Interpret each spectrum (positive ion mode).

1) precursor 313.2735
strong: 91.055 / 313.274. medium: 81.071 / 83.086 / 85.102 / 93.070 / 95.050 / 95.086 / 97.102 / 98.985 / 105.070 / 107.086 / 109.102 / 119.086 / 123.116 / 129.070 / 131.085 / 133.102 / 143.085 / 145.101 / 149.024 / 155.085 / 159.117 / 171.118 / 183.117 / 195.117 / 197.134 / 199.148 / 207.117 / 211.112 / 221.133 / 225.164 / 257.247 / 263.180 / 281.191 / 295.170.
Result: Tentative composition C19H37O3+. RT 12.1 min.

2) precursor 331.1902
strong: 128.107 / 156.102. medium: 79.055 [C6H7+] / 81.071 [C6H9+] / 87.045 [C4H7O2+] / 91.055 [C7H7+] / 93.071 [C7H9+] / 95.086 [C7H11+] / 105.070 [C8H9+] / 107.086 [C8H11+] / 109.102 [C8H13+] / 115.040 [C5H7O3+] / 117.070 [C9H9+] / 119.086 [C9H11+] / 121.102 / 129.070 [C10H9+] / 131.086 [C10H11+] / 133.102 [C10H13+] / 135.081 [C9H11O+] / 143.086 [C11H11+] / 145.101 [C11H13+] / 147.117 [C11H15+] / 149.060 [C9H9O2+] / 155.086 [C12H11+] / 157.101 [C12H13+] / 159.081 [C11H11O+] / 171.117 [C13H15+] / 174.113 / 183.117 [C14H15+] / 187.148 [C14H19+] / 271.170 [C18H23O2+ (C2H4O2 lost)] / 285.185 [C19H25O2+ (CH2O2 lost)] / 286.239 / 299.201 / 313.180 [C20H25O3+ (H2O lost)] / 313.214.
Result: Ion formula C20H27O4+; adduct and structure open. RT 12.1 min.

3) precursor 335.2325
strong: 221.117 [C13H17O3+]. medium: 81.071 [C6H9+] / 105.070 [C8H9+] / 109.102 [C8H13+] / 133.102 [C10H13+] / 161.096 [C11H13O+] / 165.055 [C9H9O3+] / 175.112 [C12H15O+] / 179.107 [C11H15O2+] / 203.107 [C13H15O2+] / 219.138 [C14H19O2+] / 261.185 [C17H25O2+ (C2H6N2O lost)] / 277.181 [C17H25O3+ (C2H6N2 lost)] / 294.206 / 317.212. weak: 79.055 / 97.065 [C6H9O+] / 99.044 / 107.086 / 109.065 / 119.087 / 121.102 / 125.096 / 143.085 / 147.117 / 149.096 / 151.113 / 159.080 / 163.076 [C10H11O2+] / 163.113 / 165.092 / 169.102 / 189.128 / 233.153 / 303.196 / 303.232.
Result: Tentative composition C19H31N2O3+. Another ion of the same compound would help confirm this. RT 12.3 min.

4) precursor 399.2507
strong: 199.073 [C6H16O5P+] / 299.161. medium: 83.086 [C6H11+] / 98.985 [H4O4P+] / 101.096 [C6H13O+ (*CCOCCCC)] / 143.011 [C2H8O5P+] / 155.107 [C9H15O2+] / 399.250 [C18H40O7P+ precursor]. weak: 75.896 / 77.937 / 77.942 / 77.946 / 77.950 / 93.070 / 95.086 / 107.086 / 113.096 / 119.086 / 125.001 / 225.089 / 243.100 [C8H20O6P+] / 311.745 / 311.779 / 311.809 / 322.212.
Result: [M+H]+ of C18H39O7P, probably Tri(butoxyethyl)phosphate, CCCCOCCOP(=O)(OCCOCCCC)OCCOCCCC. Likely class: Organic phosphoric acids and derivatives. RT 12.3 min.
Chance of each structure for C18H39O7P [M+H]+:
  Tri(butoxyethyl)phosphate, CCCCOCCOP(=O)(OCCOCCCC)OCCOCCCC (0.88)
  none of these (0.12)

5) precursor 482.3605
strong: 104.107 [C5H14NO+]. medium: 86.097 [C5H12N+] / 125.000 [C2H6O4P+] / 184.073 [C5H15NO4P+] / 482.360 [C24H53NO6P+ precursor].
Result: Likely the lipid LPC O-16:0 (C24H52NO6P, [M+H]+). RT 12.0 min.

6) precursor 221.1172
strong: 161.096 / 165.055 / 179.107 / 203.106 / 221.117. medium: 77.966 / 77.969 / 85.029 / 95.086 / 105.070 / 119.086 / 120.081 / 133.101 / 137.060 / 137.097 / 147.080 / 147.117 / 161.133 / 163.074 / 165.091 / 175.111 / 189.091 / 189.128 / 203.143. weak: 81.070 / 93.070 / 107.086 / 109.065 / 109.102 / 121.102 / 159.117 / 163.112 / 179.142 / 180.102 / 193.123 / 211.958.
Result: Mass differences fit H2O to 203.106, C2H2O to 179.107, C4H8 to 165.055, C2H4O2 to 161.096. Small ions: 161.133 C12H17+, 161.096 C11H13O+, 147.117 C11H15+, 137.097 C9H13O+, 119.086 C9H11+, 105.070 C8H9+, 95.086 C7H11+, 85.029 C4H5O2+. RT 12.2 min.

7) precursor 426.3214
strong: 151.075 [C9H11O2+] / 299.201 / 349.237. medium: 79.055 [C6H7+] / 81.071 [C6H9+] / 93.070 [C7H9+] / 95.086 [C7H11+] / 105.070 [C8H9+] / 107.086 [C8H11+] / 119.086 [C9H11+] / 121.101 / 123.081 [C8H11O+] / 131.086 [C10H11+] / 133.101 [C10H13+] / 135.081 [C9H11O+] / 145.101 [C11H13+] / 147.117 [C11H15+] / 149.132 [C11H17+] / 159.117 [C12H15+] / 163.076 [C10H11O2+] / 169.101 / 171.117 [C13H15+] / 173.133 [C13H17+] / 175.112 [C12H15O+] / 187.112 [C13H15O+] / 187.149 [C14H19+] / 201.127 [C14H17O+] / 211.148 [C16H19+] / 229.122 [C15H17O2+] / 239.180 / 253.196 / 257.190 / 271.207 / 289.217 / 317.212 / 345.244 [C22H33O3+ (C2H11NO2 lost)].
Result: Ion C24H44NO5+, likely [M+NH4]+ of C24H40O5; structure open. RT 12.2 min.
Chance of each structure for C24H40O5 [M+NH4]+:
  Butaprost, CCCC1(C(O)CC=CC2C(O)CC(=O)C2CCCCCCC(=O)OC)CCC1 (0.20)
  CCCCCCC=CC1C(OCCC)CC(=O)C1CC=CCCC(OC)C(=O)O (0.06)
  none of these (0.74)

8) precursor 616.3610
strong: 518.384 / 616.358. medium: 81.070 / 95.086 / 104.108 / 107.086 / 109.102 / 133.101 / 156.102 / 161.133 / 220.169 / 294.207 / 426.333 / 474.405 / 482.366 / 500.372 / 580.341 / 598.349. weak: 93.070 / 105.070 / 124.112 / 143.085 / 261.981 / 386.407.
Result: Mass differences fit 2 H2O to 580.341. Small ions: 161.133 C12H17+, 156.102 C8H14NO2+, 133.101 C10H13+, 124.112 C8H14N+, 109.102 C8H13+, 107.086 C8H11+, 105.070 C8H9+, 104.108 C5H14NO+, 95.086 C7H11+, 93.070 C7H9+, 81.070 C6H9+. RT 12.1 min.

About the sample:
Source given for the study: environmental samples
Mass spectrometer: Q Exactive
Study design: Surface seawater dissolved organic matter extracts from the California Current Ecosystem were analysed by native electrospray mass spectrometry. Extracts were measured with and without addition of a metal mix to study metal-binding functional metabolomics.
Preparation in this study: Solid-phase extracted (PPL) seawater DOM; native spray infusion with or without metal mix (Fe) addition; Q Exactive.
Sample: setting: California Current Ecosystem surface seawater; method: native electrospray, Q Exactive; treatment: metal mix added; material: surface seawater DOM (PPL extract)
Data set: CCE 2017 Functional Metabolomics II (Native Spray - Metal Addition)
Tags: DOM, Native ESI, Functional Metabolomics
